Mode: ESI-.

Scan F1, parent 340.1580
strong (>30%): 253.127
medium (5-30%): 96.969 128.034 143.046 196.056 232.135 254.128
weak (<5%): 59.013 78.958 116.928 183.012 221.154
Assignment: Tentative composition C17H26NO4S-.

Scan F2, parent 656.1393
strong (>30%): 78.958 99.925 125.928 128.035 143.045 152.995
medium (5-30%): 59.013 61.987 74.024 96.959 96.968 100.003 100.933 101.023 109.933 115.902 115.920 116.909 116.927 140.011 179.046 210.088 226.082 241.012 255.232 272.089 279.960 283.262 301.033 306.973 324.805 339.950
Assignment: Fragments with one fitting formula: 143.045 C5H7N2O3-, 128.035 C5H6NO3-, 101.023 C4H5O3-, 100.003 C3H2NO3-, 74.024 C2H4NO2-, 59.013 C2H3O2-. No confident formula. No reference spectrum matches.

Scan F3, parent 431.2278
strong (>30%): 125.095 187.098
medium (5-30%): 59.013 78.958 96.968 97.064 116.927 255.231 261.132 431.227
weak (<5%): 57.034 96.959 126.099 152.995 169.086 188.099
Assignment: Tentative composition C21H35O9-. This spectrum alone may not be enough to confirm it. (p = 0.76).
Assigned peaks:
- m/z 431.227 precursor
- m/z 261.132 C12H21O6-
- m/z 255.231 C16H31O2-
- m/z 125.095 C8H13O-
- m/z 97.064 C6H9O-
- m/z 59.013 C2H3O2-

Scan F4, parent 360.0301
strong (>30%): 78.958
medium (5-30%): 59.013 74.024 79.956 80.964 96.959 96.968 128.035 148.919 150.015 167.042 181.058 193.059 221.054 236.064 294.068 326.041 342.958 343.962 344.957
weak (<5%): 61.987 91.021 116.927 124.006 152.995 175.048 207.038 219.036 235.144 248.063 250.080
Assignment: Losses from the precursor: H2S to 326.041. Fragments with one fitting formula: 128.035 C5H6NO3-, 74.024 C2H4NO2-, 59.013 C2H3O2-. No confident formula. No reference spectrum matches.

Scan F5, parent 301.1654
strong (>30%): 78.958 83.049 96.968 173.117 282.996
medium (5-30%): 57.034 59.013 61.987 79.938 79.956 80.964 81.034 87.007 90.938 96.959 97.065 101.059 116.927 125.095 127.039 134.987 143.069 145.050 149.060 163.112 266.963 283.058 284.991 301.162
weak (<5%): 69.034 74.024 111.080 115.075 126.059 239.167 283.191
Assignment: Likely formula C15H26O6 ([M-H]-, ion C15H25O6-). (p = 0.83).
Assigned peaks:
- m/z 301.162 precursor
- m/z 173.117 C9H17O3-
- m/z 163.112 C11H15O-
- m/z 149.060 C9H9O2-
- m/z 145.050 C6H9O4-
- m/z 127.039 C6H7O3-
- m/z 125.095 C8H13O-
- m/z 101.059 C5H9O2-
- m/z 97.065 C6H9O-
- m/z 87.007 C3H3O3-
- m/z 83.049 C5H7O-
- m/z 81.034 C5H5O-
- m/z 59.013 C2H3O2-
- m/z 57.034 C3H5O-

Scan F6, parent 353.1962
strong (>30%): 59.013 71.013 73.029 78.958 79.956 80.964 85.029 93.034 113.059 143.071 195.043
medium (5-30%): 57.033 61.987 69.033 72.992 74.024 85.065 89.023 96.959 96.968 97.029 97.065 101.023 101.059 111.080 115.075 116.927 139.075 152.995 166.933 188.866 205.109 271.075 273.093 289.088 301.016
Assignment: Tentative composition C19H29O6-. (p = 0.90).
Assigned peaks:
- m/z 143.071 C7H11O3-
- m/z 139.075 C8H11O2-
- m/z 115.075 C6H11O2-
- m/z 113.059 C6H9O2-
- m/z 111.080 C7H11O-
- m/z 101.059 C5H9O2-
- m/z 101.023 C4H5O3-
- m/z 97.065 C6H9O-
- m/z 97.029 C5H5O2-
- m/z 93.034 C6H5O-
- m/z 89.023 C3H5O3-
- m/z 85.065 C5H9O-
- m/z 85.029 C4H5O2-
- m/z 73.029 C3H5O2-
- m/z 72.992 C2HO3-
- m/z 71.013 C3H3O2-
- m/z 69.033 C4H5O-
- m/z 59.013 C2H3O2-

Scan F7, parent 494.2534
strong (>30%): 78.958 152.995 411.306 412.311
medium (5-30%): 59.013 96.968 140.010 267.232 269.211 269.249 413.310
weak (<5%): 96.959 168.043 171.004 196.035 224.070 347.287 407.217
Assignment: Likely the lipid LPS 16:1 (C22H42NO9P, [M-H]-). (p = 0.88).
Assigned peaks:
- m/z 407.217 C19H36O7P- (loss of C3H5NO2)
- m/z 269.211 C16H29O3-
- m/z 267.232 C17H31O2-
- m/z 168.043 C4H11NO4P-
- m/z 152.995 C3H6O5P-
- m/z 140.010 C2H7NO4P-
- m/z 96.968 H2O4P-
- m/z 78.958 O3P-
- m/z 59.013 C2H3O2-

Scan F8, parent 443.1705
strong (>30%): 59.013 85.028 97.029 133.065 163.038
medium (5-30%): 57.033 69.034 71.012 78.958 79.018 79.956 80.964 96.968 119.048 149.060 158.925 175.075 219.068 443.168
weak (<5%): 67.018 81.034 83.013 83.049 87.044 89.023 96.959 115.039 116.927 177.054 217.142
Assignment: Fragments with one fitting formula: 85.028 C4H5O2-, 79.018 C5H3O-. No confident formula. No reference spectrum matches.

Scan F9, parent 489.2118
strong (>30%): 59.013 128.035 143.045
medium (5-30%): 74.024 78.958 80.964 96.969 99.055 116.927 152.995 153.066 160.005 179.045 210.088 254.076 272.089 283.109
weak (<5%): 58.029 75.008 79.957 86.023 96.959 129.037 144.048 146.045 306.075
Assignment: Fragments with one fitting formula: 153.066 C7H9N2O2-, 143.045 C5H7N2O3-, 128.035 C5H6NO3-, 99.055 C4H7N2O-, 74.024 C2H4NO2-. No confident formula. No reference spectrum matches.

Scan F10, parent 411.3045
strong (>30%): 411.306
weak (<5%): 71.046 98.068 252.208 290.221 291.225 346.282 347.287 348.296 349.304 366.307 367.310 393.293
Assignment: Losses from the precursor: H2O to 393.293, CH2O2 + H2O to 347.287. No confident formula. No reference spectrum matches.

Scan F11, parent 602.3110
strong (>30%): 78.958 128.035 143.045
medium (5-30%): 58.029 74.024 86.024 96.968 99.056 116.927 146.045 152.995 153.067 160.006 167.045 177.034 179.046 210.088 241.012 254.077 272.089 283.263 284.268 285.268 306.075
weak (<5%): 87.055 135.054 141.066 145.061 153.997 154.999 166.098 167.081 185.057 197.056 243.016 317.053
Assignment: Fragments with one fitting formula: 143.045 C5H7N2O3-, 128.035 C5H6NO3-, 99.056 C4H7N2O-, 86.024 C3H4NO2-, 74.024 C2H4NO2-, 58.029 C2H4NO-. No confident formula. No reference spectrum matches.

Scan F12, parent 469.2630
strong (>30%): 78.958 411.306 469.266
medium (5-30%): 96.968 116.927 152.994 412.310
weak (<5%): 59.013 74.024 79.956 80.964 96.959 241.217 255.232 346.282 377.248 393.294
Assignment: Fragments with one fitting formula: 74.024 C2H4NO2-, 59.013 C2H3O2-. No confident formula. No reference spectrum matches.

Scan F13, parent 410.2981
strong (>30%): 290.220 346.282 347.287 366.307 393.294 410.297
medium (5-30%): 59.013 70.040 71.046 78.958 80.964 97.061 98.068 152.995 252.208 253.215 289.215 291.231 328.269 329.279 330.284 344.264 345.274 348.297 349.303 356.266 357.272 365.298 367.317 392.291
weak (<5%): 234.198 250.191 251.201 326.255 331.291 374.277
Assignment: Losses from the precursor: CO2 to 366.307. Fragments with one fitting formula: 59.013 C2H3O2-. No confident formula. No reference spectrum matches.

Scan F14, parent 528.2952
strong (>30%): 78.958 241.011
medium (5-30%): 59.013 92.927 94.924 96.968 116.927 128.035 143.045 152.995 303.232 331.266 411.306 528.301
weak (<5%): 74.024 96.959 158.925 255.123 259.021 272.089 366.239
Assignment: Fragments with one fitting formula: 143.045 C5H7N2O3-, 128.035 C5H6NO3-, 59.013 C2H3O2-. No confident formula. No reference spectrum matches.

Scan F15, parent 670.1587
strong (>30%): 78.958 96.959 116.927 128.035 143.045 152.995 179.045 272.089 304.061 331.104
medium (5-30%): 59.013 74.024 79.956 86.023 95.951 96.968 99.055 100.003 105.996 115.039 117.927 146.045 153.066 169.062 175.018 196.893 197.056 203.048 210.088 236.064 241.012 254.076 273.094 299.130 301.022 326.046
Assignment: Fragments with one fitting formula: 153.066 C7H9N2O2-, 146.045 C5H8NO4-, 143.045 C5H7N2O3-, 128.035 C5H6NO3-, 115.039 C5H7O3-, 100.003 C3H2NO3-, 99.055 C4H7N2O-, 86.023 C3H4NO2-, 74.024 C2H4NO2-, 59.013 C2H3O2-. No confident formula. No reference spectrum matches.

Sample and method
Organism listed for the study: Rattus norvegicus
Instrument: Thermo Q Exactive HF-X Orbitrap
Sample metadata: method: negative ion mode, reversed phase HSS T3; chromatography: Reversed phase; ACQUITY UPLC HSS T3 (100 x 2.1mm,1.8um); material: Rat H9C2 cell line
Data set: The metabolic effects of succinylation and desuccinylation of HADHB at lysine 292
